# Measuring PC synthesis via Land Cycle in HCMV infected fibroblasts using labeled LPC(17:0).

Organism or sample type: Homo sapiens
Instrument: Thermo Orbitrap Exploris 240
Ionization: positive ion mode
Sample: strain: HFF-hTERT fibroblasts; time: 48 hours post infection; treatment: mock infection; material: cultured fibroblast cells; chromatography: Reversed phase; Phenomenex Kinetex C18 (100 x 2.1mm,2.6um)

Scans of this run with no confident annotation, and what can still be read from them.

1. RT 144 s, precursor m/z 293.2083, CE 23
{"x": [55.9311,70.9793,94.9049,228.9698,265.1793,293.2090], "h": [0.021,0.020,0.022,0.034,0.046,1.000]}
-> Composition C16H30NaO3+; not identified further. Another ion of the same compound would help confirm this. The spectrum may be mixed.

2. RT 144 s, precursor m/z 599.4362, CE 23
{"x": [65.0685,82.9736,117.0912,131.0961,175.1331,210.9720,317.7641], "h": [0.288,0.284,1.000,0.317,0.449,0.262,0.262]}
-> [M+H]+ of C30H62O11, probably PPG (10), CC(O)COC(C)COC(C)COC(C)COC(C)COC(C)COC(C)COC(C)COC(C)COC(C)CO. Likely class: Organooxygen compounds. (p = 0.80) The spectrum may be mixed.
Peaks:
- m/z 117.0912 C6H13O2+
- m/z 175.1331 C9H19O3+
Structure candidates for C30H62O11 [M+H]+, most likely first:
- 80% PPG (10), CC(O)COC(C)COC(C)COC(C)COC(C)COC(C)COC(C)COC(C)COC(C)COC(C)CO
- 5% CC(O)COC(C)COC(C)COC(C)COC(C)COCC(C)OCC(C)OCC(C)OCC(C)OCC(C)O
- 15% other

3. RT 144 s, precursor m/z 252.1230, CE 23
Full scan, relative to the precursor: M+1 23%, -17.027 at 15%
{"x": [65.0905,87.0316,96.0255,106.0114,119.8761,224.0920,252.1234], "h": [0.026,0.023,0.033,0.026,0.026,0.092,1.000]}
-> Best ion formula, uncertain: C13H18NO4+. A better scan would help confirm this. (p = 0.87).
Peaks:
- m/z 224.0920 C11H14NO4+ (loss of C2H4)
- m/z 252.1234 precursor
Structure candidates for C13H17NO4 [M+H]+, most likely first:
- 21% CCOC(=O)c1cc(C(=O)OCC)c(C)nc1C
- 79% other

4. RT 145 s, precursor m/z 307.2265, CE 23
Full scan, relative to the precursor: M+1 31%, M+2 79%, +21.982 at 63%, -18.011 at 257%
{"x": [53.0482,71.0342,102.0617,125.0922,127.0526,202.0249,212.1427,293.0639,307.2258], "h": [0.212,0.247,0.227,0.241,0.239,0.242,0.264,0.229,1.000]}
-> Best ion formula, uncertain: C19H31O3+. Another ion of the same compound would help confirm this.

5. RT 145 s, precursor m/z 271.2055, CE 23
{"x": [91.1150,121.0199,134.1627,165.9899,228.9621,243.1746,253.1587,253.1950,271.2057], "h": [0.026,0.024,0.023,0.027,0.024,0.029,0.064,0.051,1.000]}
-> Best ion formula, uncertain: C19H27O+. Another ion of the same compound would help confirm this. The spectrum may be mixed.

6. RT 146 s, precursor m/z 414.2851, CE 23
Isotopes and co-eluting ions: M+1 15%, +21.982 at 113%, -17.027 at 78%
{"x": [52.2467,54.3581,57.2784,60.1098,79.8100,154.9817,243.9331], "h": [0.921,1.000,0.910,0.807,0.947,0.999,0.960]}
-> Best ion formula, uncertain: C22H40NO6+. Another ion of the same compound would help confirm this. Some main peaks are unassigned, so the spectrum may be mixed.

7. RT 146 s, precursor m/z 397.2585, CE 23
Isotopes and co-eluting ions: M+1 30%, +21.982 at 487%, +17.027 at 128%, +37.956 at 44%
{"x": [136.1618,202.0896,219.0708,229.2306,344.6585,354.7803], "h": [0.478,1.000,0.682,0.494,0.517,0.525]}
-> Best ion formula, uncertain: C22H37O6+. A better scan would help confirm this. Some main peaks are unassigned, so the spectrum may be mixed.

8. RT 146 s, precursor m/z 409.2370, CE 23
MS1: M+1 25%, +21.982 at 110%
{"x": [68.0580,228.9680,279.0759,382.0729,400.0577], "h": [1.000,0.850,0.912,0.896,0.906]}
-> Best ion formula, uncertain: C26H33O4+. A better scan would help confirm this.

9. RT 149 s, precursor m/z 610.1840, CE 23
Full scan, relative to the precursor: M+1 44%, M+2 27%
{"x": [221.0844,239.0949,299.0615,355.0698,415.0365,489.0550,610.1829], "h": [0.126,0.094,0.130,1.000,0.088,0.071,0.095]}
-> Reads as siloxane background ion. (p = 0.95)

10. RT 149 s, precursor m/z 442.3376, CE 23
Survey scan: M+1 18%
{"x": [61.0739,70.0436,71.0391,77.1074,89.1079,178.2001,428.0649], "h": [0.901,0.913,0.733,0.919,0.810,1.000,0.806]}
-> Best ion formula, uncertain: C21H48NO8+. Another ion of the same compound would help confirm this.

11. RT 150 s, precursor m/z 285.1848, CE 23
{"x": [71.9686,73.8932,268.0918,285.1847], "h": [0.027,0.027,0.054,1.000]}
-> Best ion formula, uncertain: C19H25O2+. A better scan would help confirm this. The spectrum may be mixed.

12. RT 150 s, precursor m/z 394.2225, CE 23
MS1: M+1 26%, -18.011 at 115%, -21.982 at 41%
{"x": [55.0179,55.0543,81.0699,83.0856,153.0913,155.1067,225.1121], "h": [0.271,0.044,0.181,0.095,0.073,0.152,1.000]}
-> Best ion formula, uncertain: C21H32NO6+. (p = 0.68).
Peaks:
- m/z 55.0179 C3H3O+
- m/z 55.0543 C4H7+
- m/z 81.0699 C6H9+
- m/z 83.0856 C6H11+
- m/z 153.0913 C9H13O2+
- m/z 155.1067 C9H15O2+
- m/z 225.1121 C12H17O4+

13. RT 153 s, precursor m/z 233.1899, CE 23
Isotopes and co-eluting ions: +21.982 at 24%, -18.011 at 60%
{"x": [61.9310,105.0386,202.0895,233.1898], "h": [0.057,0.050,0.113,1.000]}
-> Best ion formula, uncertain: C16H25O+.

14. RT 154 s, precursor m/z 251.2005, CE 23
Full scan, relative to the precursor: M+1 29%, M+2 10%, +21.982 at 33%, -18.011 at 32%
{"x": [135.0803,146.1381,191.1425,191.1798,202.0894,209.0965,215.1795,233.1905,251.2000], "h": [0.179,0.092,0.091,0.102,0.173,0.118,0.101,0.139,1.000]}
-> [M+H]+ of C16H26O2; best candidate, uncertain: Sclareolide, CC1(C)CCCC2(C)C1CCC1(C)OC(=O)CC12. (p = 0.52).
Peaks:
- m/z 135.0803 C9H11O+
- m/z 191.1425 C13H19O+ (loss of C3H8O)
- m/z 191.1798 C14H23+ (loss of C2H4O2)
- m/z 215.1795 C16H23+ (loss of 2 H2O)
- m/z 233.1905 C16H25O+ (loss of H2O)
- m/z 251.2000 precursor
Structure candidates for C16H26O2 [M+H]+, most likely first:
- 52% Sclareolide, CC1(C)CCCC2(C)C1CCC1(C)OC(=O)CC12
- 11% CC1CC(=O)C2(C)C1CC1CCC2(C)OC1(C)C
- 4% CC1CCC2C(C)(C)CCCC23OC(=O)CC13C
- 33% other

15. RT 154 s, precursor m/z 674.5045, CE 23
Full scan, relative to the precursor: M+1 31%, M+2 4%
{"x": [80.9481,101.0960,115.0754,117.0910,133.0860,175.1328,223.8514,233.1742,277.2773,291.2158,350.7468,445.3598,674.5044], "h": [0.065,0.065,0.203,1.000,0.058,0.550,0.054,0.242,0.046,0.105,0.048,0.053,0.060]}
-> [M+NH4]+ of C33H68O12; best candidate, uncertain: PPG (11), CC(O)COC(C)COC(C)COC(C)COC(C)COC(C)COC(C)COC(C)COC(C)COC(C)COC(C)CO. (p = 0.70).
Peaks:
- m/z 101.0960 C6H13O+
- m/z 115.0754 C6H11O2+
- m/z 117.0910 C6H13O2+
- m/z 133.0860 C6H13O3+
- m/z 175.1328 C9H19O3+
- m/z 233.1742 C12H25O4+
- m/z 291.2158 C15H31O5+
- m/z 674.5044 precursor
Structure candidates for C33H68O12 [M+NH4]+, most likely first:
- 70% PPG (11), CC(O)COC(C)COC(C)COC(C)COC(C)COC(C)COC(C)COC(C)COC(C)COC(C)COC(C)CO
- 30% other

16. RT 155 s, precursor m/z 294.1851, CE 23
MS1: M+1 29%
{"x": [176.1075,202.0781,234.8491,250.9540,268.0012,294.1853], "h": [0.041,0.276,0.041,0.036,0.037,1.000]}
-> Best ion formula, uncertain: C20H24NO+.

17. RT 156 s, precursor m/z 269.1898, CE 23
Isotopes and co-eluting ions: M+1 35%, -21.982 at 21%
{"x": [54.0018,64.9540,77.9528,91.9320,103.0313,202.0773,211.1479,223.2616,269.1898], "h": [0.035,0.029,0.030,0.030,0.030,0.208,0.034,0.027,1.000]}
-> Composition C19H25O+; not identified further. Another ion of the same compound would help confirm this.

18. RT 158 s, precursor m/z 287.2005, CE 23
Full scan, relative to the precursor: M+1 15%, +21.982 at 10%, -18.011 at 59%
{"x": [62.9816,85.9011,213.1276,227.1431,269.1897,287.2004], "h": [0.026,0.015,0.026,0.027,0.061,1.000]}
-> C19H27O2+; most likely C19H26O2 as [M+H]+. No structure assigned. (p = 0.76).
Peaks:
- m/z 213.1276 C15H17O+ (loss of C4H10O)
- m/z 227.1431 C16H19O+ (loss of C3H8O)
- m/z 269.1897 C19H25O+ (loss of H2O)
- m/z 287.2004 precursor
Structure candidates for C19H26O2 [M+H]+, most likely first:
- 30% androst-5-ene-3,17-dione, CC12CCC3C(CC=C4CC(=O)CCC43C)C1CCC2=O
- 4% CCCCC1=C2C3=C(C)C(=O)CC3CC2(O)C2CCCC12
- 4% COc1cc2c(cc1C(C)C)C=C1C(C)(O)CCCC12C
- 3% Cc1cc2c(cc1O)C=C1CC(C)C(O)C(C)(C)C1CC2
- 59% other

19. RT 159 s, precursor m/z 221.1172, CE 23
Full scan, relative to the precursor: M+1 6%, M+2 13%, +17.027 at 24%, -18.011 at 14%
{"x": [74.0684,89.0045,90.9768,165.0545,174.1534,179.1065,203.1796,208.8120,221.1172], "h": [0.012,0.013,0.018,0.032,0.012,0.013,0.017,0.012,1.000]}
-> Composition C13H17O3+; not identified further. A better scan would help confirm this.

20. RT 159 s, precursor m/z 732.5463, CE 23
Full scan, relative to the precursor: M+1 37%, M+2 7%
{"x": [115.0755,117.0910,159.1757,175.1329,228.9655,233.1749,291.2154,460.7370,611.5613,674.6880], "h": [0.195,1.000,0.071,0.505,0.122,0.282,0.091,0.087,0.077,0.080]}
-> [M+NH4]+ of C36H74O13, probably PPG (12), CC(O)COC(C)COC(C)COC(C)COC(C)COC(C)COC(C)COC(C)COC(C)COC(C)COC(C)COC(C)CO. Likely class: Organooxygen compounds. (p = 0.87).
Peaks:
- m/z 115.0755 C6H11O2+
- m/z 117.0910 C6H13O2+
- m/z 175.1329 C9H19O3+
- m/z 233.1749 C12H25O4+
Structure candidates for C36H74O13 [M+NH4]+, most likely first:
- 87% PPG (12), CC(O)COC(C)COC(C)COC(C)COC(C)COC(C)COC(C)COC(C)COC(C)COC(C)COC(C)COC(C)CO
- 13% other

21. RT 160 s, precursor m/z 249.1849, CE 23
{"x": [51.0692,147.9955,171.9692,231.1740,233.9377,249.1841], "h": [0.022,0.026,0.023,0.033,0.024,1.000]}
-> Composition C16H25O2+; not identified further. The spectrum may be mixed.

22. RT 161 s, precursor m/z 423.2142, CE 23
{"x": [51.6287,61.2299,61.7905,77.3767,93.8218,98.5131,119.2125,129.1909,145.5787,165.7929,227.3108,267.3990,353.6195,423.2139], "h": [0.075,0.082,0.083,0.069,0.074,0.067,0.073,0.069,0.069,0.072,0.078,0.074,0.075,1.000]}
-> Best ion formula, uncertain: C24H32NaO5+. Another ion of the same compound would help confirm this.
